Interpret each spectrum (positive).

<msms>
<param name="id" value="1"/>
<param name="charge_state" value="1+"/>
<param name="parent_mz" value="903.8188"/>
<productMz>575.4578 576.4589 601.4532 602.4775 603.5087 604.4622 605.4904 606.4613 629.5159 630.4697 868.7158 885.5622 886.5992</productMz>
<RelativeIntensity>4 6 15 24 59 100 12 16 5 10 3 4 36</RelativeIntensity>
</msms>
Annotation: Ion formula probably C57H108NO6+. The selected precursor is its M+1 isotope peak. RT 1588 s.

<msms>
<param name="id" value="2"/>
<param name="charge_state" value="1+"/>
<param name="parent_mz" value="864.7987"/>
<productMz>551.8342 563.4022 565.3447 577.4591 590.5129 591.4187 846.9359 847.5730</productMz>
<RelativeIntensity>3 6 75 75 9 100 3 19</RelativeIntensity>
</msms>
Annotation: Ion formula probably C54H106NO6+. This scan alone may not settle the call. Much of the strong signal is not assigned to this ion. RT 1594 s.

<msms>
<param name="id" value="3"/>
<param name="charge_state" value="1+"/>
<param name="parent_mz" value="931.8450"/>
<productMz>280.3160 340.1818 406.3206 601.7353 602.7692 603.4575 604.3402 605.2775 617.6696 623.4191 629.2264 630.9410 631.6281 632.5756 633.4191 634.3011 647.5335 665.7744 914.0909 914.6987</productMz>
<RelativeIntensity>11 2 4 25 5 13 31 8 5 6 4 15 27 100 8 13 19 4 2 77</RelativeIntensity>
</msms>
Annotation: Ion formula probably C58H111N2O6+. This ion alone may not settle the call. RT 1597 s.

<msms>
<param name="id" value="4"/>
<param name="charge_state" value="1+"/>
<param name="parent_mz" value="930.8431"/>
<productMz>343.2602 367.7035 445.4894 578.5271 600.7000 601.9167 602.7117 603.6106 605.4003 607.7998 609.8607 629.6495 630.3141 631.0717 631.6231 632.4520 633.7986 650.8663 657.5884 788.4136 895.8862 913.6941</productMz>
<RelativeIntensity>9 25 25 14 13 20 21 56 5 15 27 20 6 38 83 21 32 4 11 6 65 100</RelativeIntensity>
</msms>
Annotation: Ion formula probably C59H112NO6+. Much of the strong signal is not assigned to this ion. RT 1597 s.

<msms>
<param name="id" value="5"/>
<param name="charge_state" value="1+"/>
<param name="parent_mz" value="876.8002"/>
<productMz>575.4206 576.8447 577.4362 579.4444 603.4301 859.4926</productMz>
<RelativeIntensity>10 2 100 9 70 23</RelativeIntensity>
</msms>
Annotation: Ion formula probably C55H106NO6+. This scan alone may not settle the call. Much of the strong signal is not assigned to this ion. RT 1600 s.

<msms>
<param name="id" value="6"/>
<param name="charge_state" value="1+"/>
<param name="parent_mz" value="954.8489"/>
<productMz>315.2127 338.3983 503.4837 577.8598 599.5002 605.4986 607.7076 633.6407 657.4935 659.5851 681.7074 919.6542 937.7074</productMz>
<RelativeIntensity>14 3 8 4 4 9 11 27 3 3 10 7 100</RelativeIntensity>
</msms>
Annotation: Ion formula probably C61H112NO6+. Much of the strong signal is not assigned to this ion. RT 1601 s.

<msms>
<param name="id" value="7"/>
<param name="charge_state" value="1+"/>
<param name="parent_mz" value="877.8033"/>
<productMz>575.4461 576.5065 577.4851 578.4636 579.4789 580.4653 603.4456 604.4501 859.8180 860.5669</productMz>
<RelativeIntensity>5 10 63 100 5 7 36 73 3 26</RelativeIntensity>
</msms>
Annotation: Ion formula probably C55H106NO6+. The selected precursor is its M+1 isotope peak. RT 1604 s.

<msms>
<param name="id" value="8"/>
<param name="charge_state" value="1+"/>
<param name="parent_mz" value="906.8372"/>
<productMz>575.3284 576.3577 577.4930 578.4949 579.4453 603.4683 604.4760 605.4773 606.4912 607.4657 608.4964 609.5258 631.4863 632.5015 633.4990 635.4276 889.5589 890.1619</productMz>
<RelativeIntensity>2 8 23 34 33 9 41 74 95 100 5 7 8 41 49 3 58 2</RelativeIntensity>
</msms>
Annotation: Ion formula probably C57H110NO6+. The selected precursor is its M+2 isotope peak. RT 1607 s.

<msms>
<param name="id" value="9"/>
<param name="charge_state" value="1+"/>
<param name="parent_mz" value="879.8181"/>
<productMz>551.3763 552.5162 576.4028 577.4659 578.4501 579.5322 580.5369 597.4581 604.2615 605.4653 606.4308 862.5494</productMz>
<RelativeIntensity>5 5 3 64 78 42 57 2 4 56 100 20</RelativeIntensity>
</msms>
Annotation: Ion formula probably C55H108NO6+. The selected precursor is its M+1 isotope peak. RT 1609 s.

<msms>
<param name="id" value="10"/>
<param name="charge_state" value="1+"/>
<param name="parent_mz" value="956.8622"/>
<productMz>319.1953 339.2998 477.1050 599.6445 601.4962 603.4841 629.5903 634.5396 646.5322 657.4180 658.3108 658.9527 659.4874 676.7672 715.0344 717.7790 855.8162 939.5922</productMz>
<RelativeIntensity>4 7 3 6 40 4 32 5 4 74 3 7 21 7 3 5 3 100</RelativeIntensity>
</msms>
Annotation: Ion formula probably C61H114NO6+. Much of the strong signal is not assigned to this ion. RT 1610 s.

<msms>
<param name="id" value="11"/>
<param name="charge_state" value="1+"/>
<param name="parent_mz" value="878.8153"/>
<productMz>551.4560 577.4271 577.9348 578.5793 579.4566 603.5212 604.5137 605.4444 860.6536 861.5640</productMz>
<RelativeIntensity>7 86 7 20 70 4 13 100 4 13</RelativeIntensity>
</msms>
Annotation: Ion formula probably C55H108NO6+. This scan alone may not settle the call. Much of the strong signal is not assigned to this ion. RT 1612 s.

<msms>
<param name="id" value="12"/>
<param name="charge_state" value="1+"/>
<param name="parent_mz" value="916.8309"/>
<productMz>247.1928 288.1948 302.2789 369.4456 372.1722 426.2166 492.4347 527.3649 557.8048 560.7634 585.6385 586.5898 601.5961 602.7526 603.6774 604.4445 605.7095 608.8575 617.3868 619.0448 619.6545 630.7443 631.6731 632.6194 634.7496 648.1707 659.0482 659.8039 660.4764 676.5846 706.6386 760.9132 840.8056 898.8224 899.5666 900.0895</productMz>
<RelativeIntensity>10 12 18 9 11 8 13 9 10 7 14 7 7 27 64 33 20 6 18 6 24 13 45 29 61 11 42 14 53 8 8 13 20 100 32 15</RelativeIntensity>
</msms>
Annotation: Ion formula probably C58H110NO6+. RT 1614 s.

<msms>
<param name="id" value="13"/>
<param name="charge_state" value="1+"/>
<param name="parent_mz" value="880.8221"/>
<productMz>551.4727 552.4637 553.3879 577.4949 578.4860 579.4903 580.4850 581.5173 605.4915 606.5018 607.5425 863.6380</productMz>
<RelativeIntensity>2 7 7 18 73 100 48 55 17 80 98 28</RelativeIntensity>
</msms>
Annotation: Ion formula probably C55H108NO6+. The selected precursor is its M+2 isotope peak. RT 1621 s.

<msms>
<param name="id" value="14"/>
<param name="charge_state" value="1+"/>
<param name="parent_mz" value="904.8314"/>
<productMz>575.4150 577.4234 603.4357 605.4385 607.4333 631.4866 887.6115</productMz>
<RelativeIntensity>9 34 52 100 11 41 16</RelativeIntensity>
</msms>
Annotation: The ion is C57H110NO6+. This scan alone may not settle the call. Much of the strong signal is not assigned to this ion. RT 1628 s.

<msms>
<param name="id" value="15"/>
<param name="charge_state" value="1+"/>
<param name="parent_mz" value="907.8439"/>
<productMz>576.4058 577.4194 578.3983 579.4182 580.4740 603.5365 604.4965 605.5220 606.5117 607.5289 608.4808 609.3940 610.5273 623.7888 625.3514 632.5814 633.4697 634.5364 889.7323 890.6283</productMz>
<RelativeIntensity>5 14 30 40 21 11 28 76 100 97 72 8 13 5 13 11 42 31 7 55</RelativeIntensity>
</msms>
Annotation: Ion formula probably C57H112NO6+. The selected precursor is its M+1 isotope peak. RT 1630 s.

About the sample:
Species: Mus musculus
Mass spectrometer: LTQ-FT Thermo Scientific
Preparation in this study: Lipid droplets isolated from mouse liver, lipids extracted, diluted 1:50 for TG and 1:3 for phospholipids; reverse-phase C18 UHPLC (Hypersil GOLD) with positive ESI on LTQ-FT Ultra.
Study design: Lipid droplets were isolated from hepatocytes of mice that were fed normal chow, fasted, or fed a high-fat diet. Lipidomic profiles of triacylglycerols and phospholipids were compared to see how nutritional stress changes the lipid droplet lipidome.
Sample: treatment: fasted, normal chow diet; genotype: wild type; material: hepatocyte lipid droplets; method: phospholipid positive mode LC-MS, FT-ICR
Title: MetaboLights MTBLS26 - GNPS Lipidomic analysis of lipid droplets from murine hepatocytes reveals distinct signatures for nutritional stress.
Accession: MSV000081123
